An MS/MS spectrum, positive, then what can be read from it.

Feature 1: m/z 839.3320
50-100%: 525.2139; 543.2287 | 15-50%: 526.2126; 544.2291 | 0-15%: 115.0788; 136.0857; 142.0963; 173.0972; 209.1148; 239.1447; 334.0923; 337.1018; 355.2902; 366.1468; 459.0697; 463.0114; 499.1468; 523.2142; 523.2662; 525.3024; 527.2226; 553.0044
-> Small ions: 142.0963 C6H12N3O+, 136.0857 C7H10N3+. Retention time: 390 s.

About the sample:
Organism or sample type: Homo sapiens
MS platform: maXis
Study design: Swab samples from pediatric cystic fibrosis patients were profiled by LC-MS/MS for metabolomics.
Method: maXis LC-MS/MS
Clinical group: pediatric cystic fibrosis
Dataset: Pediatric CF samples
Accession: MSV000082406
